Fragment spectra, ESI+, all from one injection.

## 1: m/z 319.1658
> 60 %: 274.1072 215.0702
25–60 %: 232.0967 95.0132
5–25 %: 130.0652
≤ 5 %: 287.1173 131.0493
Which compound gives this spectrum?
Precursor loses C2H7N to 274.1072. C17H23N2O4+; most likely C17H22N2O4 as [M+H]+. No structure assigned. Confidence 0.70. Elutes at 5.0 min.
Ranked candidates: 0.25 CCOC(=O)c1c(CN(C)C)n(C)c2ccc(OC(C)=O)cc12 as [M+H]+; 0.04 O=C(c1coc2ccc(O)c(CN3CCOCC3)c12)C1CC1 as [M+NH4]+; 0.71 not listed

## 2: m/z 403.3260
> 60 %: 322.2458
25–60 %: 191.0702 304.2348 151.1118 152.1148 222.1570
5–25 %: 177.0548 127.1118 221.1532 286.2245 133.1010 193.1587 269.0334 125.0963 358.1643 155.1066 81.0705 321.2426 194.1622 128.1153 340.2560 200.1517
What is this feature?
Small ions: 133.1010 C10H13+, 81.0705 C6H9+. Elutes at 5.0 min.

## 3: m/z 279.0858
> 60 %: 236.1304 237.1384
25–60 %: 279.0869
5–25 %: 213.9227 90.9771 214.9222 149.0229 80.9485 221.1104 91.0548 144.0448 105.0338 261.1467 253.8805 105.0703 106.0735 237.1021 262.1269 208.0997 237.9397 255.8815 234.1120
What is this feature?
Small ions: 105.0703 C8H9+, 91.0548 C7H7+. Elutes at 5.0 min.

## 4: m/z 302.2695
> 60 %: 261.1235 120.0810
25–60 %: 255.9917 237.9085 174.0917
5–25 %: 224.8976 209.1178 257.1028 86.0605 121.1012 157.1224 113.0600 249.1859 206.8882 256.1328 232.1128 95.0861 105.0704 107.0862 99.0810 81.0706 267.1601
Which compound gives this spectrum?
Small ions: 99.0810 C6H11O+, 95.0861 C7H11+, 86.0605 C4H8NO+, 81.0706 C6H9+. Elutes at 5.2 min.

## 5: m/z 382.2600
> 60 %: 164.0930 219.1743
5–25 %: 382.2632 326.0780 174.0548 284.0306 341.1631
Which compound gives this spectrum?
No confident match or formula. Elutes at 5.2 min.

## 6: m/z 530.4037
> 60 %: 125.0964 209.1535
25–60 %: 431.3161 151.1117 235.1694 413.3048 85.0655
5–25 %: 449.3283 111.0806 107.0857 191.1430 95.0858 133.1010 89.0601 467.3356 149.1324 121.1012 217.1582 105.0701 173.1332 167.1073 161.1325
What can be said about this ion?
C29H56NO7+; most likely C29H52O7 as [M+NH4]+. No structure assigned. Confidence 0.78. Elutes at 5.2 min.

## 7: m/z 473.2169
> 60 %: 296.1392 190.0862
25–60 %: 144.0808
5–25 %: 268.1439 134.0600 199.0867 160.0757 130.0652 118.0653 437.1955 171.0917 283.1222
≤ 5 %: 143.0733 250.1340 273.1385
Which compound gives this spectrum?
C27H29N4O4+; most likely C27H28N4O4 as [M+H]+. No structure assigned. Confidence 0.85. Elutes at 5.2 min.

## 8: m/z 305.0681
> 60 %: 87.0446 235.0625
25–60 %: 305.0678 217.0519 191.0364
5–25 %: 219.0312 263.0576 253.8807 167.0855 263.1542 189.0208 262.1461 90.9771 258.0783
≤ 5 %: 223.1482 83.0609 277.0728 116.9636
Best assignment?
Likely iron adduct ion: FeC11H21O6+. Confidence 0.60. Elutes at 5.3 min.

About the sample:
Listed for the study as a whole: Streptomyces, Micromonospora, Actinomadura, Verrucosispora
Acquired on: Q Exactive
Medium: medium A1
Extract: ethyl acetate
Strain: PTE-031
Material: bacterial culture crude extract
Time: 7 days
Method: Q Exactive, C18, positive mode
Study: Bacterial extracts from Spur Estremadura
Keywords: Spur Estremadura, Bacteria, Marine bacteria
